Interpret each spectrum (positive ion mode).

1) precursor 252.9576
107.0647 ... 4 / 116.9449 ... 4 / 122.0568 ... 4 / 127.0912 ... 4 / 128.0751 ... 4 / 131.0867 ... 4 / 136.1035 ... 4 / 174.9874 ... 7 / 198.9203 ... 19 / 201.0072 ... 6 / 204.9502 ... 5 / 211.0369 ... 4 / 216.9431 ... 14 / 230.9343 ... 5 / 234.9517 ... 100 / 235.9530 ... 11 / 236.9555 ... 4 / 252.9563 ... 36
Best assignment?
Likely inorganic or metal-containing ion. A better scan would help confirm this. RT 1.3 min.

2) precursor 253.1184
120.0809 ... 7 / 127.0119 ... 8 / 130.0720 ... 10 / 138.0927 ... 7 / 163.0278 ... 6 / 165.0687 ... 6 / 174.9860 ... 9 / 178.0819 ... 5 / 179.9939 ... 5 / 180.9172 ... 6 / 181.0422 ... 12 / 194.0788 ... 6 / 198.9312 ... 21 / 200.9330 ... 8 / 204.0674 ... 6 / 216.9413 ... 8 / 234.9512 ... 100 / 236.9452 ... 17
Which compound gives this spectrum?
Ion formula probably C12H17N2O4+. A better scan would help confirm this. Much of the strong signal is not assigned to this ion. RT 1.9 min.

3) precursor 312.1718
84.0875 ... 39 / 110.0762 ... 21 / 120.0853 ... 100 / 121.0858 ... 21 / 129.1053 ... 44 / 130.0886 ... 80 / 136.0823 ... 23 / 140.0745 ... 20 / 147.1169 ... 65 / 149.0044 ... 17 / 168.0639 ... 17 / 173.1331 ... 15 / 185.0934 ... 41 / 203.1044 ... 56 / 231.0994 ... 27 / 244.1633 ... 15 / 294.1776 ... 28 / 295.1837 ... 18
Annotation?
Low-mass fragments fit 173.1331 C13H17+, 147.1169 C11H15+. Formula: undetermined. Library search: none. RT 2.7 min.

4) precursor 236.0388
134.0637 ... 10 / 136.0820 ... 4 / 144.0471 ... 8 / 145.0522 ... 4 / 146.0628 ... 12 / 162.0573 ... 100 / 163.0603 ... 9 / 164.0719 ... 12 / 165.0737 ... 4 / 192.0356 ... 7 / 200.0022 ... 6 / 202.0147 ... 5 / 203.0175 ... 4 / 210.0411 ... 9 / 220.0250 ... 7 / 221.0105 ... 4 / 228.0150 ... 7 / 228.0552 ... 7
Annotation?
Candidate ion formulas, none certain: C8H14NO3S2+, score 0.12. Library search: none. RT 2.8 min.

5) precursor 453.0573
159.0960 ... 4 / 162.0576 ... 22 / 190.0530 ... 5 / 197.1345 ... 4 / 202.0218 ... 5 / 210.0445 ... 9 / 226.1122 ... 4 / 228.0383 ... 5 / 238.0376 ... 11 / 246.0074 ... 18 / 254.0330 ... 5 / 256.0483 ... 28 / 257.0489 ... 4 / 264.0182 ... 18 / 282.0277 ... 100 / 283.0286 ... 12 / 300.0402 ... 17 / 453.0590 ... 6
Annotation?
Candidate ion formulas, none certain: C18H17N2O10S+, score 0.26. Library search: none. RT 2.9 min.

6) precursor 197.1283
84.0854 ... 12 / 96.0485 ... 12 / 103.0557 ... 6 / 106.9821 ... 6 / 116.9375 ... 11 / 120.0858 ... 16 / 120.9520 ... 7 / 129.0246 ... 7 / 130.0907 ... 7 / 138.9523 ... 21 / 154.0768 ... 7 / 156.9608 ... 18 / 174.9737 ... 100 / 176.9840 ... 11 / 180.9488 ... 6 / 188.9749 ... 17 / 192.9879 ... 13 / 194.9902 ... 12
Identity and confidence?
Ion formula probably C10H17N2O2+. The call may need more than this one scan. Much of the strong signal is not assigned to this ion. RT 1.4 min.

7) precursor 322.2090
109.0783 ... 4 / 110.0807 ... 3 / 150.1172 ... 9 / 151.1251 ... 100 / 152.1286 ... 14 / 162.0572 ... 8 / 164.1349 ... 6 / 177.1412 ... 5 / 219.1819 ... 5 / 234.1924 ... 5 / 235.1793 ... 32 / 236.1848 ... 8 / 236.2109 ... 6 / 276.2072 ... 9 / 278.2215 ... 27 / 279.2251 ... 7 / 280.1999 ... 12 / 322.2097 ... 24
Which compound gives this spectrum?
Precursor loses C2H2O to 280.1999, CO2 to 278.2215. Formula: undetermined. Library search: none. RT 2.8 min.

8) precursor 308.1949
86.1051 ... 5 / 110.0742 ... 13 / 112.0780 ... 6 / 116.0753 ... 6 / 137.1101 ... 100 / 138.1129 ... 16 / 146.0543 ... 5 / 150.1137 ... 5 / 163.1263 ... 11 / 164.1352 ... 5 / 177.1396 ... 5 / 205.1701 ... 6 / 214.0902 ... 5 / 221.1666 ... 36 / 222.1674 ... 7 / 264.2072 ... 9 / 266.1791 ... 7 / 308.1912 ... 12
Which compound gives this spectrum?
Ion formula probably C16H26N3O3+. A better scan would help confirm this. Much of the strong signal is not assigned to this ion. RT 2.5 min.

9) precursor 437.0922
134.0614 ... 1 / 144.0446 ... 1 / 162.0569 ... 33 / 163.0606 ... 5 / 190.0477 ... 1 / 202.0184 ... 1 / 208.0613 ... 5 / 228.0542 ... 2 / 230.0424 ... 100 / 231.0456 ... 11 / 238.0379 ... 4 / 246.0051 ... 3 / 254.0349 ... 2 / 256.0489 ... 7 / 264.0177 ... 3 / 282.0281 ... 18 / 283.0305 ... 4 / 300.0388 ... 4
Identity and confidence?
Ion formula probably C20H18N2NaO8+. RT 2.8 min.
Peak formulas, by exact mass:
- 208.0613: C10H10NO4+
- 230.0424: C10H9NNaO4+

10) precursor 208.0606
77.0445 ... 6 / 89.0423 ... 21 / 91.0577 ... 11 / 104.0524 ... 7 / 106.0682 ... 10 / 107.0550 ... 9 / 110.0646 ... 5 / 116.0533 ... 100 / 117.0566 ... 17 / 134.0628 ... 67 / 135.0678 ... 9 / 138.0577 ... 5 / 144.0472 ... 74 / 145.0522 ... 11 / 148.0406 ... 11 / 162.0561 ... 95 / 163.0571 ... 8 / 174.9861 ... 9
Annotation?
Ion formula probably C10H10NO4+. This ion alone may not settle the call. Much of the strong signal is not assigned to this ion. RT 2.8 min.

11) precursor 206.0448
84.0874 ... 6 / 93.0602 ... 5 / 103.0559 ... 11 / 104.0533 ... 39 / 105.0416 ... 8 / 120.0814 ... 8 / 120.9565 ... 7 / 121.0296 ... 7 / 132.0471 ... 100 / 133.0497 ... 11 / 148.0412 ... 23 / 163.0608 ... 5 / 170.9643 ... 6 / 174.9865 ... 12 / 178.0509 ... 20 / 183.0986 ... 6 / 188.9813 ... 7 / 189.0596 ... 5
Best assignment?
Composition C10H8NO4+; not identified further. A better scan would help confirm this. Much of the strong signal is not assigned to this ion. RT 2.6 min.

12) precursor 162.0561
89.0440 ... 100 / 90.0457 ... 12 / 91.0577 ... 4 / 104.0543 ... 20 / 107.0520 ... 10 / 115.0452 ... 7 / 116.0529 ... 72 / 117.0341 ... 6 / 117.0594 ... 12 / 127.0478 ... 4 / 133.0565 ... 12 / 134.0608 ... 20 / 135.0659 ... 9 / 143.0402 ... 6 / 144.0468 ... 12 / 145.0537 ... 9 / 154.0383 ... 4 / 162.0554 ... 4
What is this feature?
Ion formula probably C6H12NO2S+. The call may need more than this one scan. RT 2.8 min.

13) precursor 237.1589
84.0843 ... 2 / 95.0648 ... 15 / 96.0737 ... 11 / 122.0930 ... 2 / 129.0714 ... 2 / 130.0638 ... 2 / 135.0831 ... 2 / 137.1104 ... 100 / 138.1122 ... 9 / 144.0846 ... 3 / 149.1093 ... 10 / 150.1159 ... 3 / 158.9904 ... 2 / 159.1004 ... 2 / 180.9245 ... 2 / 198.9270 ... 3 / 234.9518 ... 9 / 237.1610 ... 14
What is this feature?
Ion formula probably C13H21N2O2+. Much of the strong signal is not assigned to this ion. RT 2.6 min.

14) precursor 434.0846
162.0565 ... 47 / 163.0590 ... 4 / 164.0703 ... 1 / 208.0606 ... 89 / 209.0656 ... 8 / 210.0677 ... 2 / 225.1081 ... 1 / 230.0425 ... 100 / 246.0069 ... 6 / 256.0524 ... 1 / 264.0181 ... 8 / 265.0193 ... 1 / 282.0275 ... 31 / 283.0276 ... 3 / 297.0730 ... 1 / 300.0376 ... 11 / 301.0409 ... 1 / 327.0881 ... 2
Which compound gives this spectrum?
Candidate ion formulas, none certain: C15H20N3O10S+, score 0.29. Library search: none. RT 2.8 min.

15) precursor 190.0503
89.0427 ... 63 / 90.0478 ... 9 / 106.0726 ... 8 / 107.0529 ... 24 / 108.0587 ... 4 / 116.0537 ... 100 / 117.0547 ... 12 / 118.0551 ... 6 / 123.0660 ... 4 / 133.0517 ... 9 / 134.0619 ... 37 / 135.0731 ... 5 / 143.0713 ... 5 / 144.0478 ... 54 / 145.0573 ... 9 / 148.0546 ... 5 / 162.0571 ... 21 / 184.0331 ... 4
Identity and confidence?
Ion formula probably C10H8NO3+. This ion alone may not settle the call. Much of the strong signal is not assigned to this ion. RT 2.9 min.

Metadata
Species: Mus musculus
MS platform: maXis 4G
Sample metadata: material: feces; extract: methanol-water (7:3); treatment: vehicle; time: time point 2
Project: Bile acids gavage experiment
Keywords: bile acids, mice
Repository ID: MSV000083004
